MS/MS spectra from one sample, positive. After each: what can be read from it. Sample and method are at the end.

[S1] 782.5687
86.0969 ... 62 <C5H12N+>
146.9823 ... 189
184.0741 ... 1000
185.0789 ... 70
575.5134 ... 72 <C34H72O4P+>
597.4929 ... 49
598.5024 ... 41
721.4830 ... 116
780.5508 ... 570
782.5708 ... 582 <precursor>
Identity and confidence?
Ion formula probably C44H81NO8P+. Confidence 0.70. RT 554 s.

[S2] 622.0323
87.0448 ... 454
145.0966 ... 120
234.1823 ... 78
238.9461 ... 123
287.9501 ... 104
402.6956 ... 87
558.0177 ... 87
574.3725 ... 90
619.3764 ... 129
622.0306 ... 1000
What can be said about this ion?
Precursor loses CH2O2 + H2O to 558.0177. No formula scored well. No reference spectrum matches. RT 538 s.

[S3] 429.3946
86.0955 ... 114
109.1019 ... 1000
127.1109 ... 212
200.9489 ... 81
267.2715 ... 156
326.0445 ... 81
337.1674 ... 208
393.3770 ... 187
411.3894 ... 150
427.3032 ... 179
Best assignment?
No formula scored well. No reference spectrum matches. RT 551 s.

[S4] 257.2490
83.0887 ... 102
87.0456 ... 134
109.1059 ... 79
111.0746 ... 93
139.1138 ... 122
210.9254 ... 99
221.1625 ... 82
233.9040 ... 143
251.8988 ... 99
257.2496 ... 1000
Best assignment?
The ion is C16H33O2+. A better scan would help confirm this. RT 442 s.

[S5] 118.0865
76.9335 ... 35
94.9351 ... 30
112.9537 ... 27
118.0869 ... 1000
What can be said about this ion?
The ion is C5H12NO2+. RT 533 s.

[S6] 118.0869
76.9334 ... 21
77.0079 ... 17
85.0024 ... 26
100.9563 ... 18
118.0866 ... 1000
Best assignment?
Ion formula probably C5H12NO2+. RT 531 s.

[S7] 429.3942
109.1007 ... 1000 <C8H13+>
127.1132 ... 526
177.1634 ... 125 <C13H21+>
237.9779 ... 136
339.1646 ... 143
393.3695 ... 491 <C26H49O2+ (2 H2O lost)>
394.3778 ... 275
407.7537 ... 223
411.3846 ... 342 <C26H51O3+ (H2O lost)>
427.3033 ... 404
What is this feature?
Ion formula probably C26H53O4+. Confidence 0.83. RT 552 s.

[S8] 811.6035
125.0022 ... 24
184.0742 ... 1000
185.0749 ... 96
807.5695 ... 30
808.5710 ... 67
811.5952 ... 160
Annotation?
Probably PC 38:4, C46H84NO8P, as [M+H]+. What was isolated is the M+1 isotope of that ion. Confidence 0.83. RT 488 s.

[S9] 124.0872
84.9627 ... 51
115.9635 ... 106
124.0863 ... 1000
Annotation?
Ion formula probably C6H10N3+. RT 536 s.

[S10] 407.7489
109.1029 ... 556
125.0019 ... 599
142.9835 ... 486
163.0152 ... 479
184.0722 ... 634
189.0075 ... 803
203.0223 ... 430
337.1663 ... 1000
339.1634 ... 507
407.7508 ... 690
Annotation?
No formula scored well. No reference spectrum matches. RT 552 s.

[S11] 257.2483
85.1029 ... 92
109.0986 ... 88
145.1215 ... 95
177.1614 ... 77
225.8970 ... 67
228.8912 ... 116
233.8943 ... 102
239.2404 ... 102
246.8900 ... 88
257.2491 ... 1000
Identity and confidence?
Ion formula probably C16H33O2+. RT 440 s.

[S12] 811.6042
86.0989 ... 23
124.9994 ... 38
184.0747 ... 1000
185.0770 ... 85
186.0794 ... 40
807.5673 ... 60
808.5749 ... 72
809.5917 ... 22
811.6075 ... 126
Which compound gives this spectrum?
Probably PC 38:4, C46H84NO8P, as [M+H]+. What was isolated is the M+1 isotope of that ion. Confidence 0.82. RT 448 s.

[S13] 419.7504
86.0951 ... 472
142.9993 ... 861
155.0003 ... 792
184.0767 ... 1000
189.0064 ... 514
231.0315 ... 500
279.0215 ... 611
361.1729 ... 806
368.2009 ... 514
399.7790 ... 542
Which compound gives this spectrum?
No formula scored well. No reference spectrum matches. RT 508 s.

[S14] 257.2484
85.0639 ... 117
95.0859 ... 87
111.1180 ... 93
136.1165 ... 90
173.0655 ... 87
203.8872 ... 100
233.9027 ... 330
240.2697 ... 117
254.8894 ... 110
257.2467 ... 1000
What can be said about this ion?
Ion formula probably C16H33O2+. A better scan would help confirm this. RT 443 s.

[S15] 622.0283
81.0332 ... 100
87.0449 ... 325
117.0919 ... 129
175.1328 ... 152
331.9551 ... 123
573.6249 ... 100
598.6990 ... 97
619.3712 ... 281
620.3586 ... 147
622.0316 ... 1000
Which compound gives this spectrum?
No formula scored well. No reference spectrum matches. RT 537 s.

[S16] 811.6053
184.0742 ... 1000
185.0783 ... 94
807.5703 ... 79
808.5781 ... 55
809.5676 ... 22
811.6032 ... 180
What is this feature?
Probably PC 38:4, C46H84NO8P, as [M+H]+. What was isolated is the M+1 isotope of that ion. Confidence 0.83. RT 457 s.

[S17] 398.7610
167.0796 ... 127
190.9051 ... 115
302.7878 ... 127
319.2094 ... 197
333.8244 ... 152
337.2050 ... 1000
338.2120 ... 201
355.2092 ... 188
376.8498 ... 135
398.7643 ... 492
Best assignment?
No formula scored well. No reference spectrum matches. RT 556 s.

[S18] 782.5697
86.0975 ... 37
124.9998 ... 33
146.9816 ... 30
184.0738 ... 1000 <C5H15NO4P+>
185.0751 ... 54
597.4910 ... 31
598.4956 ... 26
721.4807 ... 26
780.5527 ... 363
782.5679 ... 695 <precursor>
Annotation?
Ion formula probably C44H81NO8P+. Confidence 0.70. RT 548 s.

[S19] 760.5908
86.0918 ... 21
124.9990 ... 27
184.0752 ... 1000 <C12H10NO+>
185.0750 ... 128
395.7470 ... 26
758.5660 ... 61
760.5812 ... 329 <precursor>
What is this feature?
Ion C42H83NO8P+, likely [M+H]+ of C42H82NO8P; structure open. A better scan would help confirm this. Confidence 0.85. RT 477 s.

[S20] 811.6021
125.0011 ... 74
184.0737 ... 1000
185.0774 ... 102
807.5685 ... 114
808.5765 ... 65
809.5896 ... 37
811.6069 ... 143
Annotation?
Probably PC 38:4, C46H84NO8P, as [M+H]+. What was isolated is the M+1 isotope of that ion. Confidence 0.81. RT 447 s.

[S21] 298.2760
89.0607 ... 138
230.8970 ... 151
233.9021 ... 239
239.2384 ... 519 <C16H31O+ (C2H5NO lost)>
240.2349 ... 130
251.9131 ... 159
253.9055 ... 209
257.2478 ... 1000 <C16H33O2+ (C2H3N lost)>
275.2577 ... 163
296.2980 ... 172
What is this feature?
Ion formula probably C18H36NO2+. Confidence 0.68. RT 446 s.

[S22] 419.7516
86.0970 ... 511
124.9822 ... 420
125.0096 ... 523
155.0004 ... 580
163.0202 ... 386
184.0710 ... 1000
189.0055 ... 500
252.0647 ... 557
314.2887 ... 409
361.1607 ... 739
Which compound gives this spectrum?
No formula scored well. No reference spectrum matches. RT 499 s.

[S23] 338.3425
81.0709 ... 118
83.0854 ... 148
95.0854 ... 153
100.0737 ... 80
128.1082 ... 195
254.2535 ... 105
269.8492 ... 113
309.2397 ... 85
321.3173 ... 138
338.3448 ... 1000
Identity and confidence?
A weak lead: FA 22:1 amide, C22H43NO, [M+H]+. RT 544 s.

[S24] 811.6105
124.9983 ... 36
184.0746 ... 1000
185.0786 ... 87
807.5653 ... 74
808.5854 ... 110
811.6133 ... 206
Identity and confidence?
Probably PC 38:4, C46H84NO8P, as [M+H]+. What was isolated is the M+1 isotope of that ion. Confidence 0.74. RT 459 s.

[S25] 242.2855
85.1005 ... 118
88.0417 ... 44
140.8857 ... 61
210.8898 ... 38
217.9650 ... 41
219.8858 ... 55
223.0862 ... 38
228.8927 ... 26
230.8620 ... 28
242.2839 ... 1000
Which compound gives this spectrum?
Ion formula probably C16H36N+. RT 452 s.

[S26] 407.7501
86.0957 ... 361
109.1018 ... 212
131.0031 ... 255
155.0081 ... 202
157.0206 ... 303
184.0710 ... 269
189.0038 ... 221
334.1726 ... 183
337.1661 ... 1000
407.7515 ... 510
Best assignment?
No formula scored well. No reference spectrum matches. RT 553 s.

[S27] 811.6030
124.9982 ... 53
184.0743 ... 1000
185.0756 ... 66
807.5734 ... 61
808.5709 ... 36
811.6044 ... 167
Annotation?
Probably PC 38:4, C46H84NO8P, as [M+H]+. What was isolated is the M+1 isotope of that ion. Confidence 0.81. RT 468 s.

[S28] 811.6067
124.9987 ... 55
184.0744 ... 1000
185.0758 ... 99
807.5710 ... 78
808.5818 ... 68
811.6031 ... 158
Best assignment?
Probably PC 38:4, C46H84NO8P, as [M+H]+. What was isolated is the M+1 isotope of that ion. Confidence 0.82. RT 453 s.

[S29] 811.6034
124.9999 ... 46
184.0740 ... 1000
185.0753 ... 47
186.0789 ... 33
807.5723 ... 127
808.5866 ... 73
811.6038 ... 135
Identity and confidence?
Probably PC 38:4, C46H84NO8P, as [M+H]+. What was isolated is the M+1 isotope of that ion. Confidence 0.80. RT 464 s.

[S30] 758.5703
125.0004 ... 25
184.0741 ... 1000 <C5H15NO4P+>
185.0781 ... 72
758.5703 ... 648 <precursor>
Best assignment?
A weak lead: PC 34:2, C42H80NO8P, [M+H]+. Confidence 0.54. RT 549 s.

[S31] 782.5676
86.0963 ... 48 <C5H12N+>
146.9816 ... 95
166.0658 ... 35
184.0209 ... 34
184.0746 ... 1000
185.0794 ... 91
597.4877 ... 48
721.4807 ... 64
780.5511 ... 245
782.5675 ... 363 <precursor>
What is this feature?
Ion formula probably C44H81NO8P+. Confidence 0.70. RT 550 s.

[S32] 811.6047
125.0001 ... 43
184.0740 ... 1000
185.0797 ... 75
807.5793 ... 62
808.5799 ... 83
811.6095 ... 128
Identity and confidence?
Probably PC 38:4, C46H84NO8P, as [M+H]+. What was isolated is the M+1 isotope of that ion. Confidence 0.75. RT 467 s.

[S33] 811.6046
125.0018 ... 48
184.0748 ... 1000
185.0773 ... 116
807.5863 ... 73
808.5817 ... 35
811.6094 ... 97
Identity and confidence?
Probably PC 38:4, C46H84NO8P, as [M+H]+. What was isolated is the M+1 isotope of that ion. Confidence 0.85. RT 478 s.

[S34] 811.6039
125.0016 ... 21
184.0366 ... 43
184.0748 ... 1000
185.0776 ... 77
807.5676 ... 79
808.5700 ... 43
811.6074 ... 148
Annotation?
Probably PC 38:4, C46H84NO8P, as [M+H]+. What was isolated is the M+1 isotope of that ion. Confidence 0.80. RT 489 s.

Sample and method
Source: Mus musculus
MS platform: Bruker impact HD (Q-TOF)
Preparation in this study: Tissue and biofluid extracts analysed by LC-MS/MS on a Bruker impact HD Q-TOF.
Treatment: saline (vehicle control)
Material: serum
Time: embryonic day 17.5
Title: Maternal and fetal metabolites during MIA (mouse) E17.5
MassIVE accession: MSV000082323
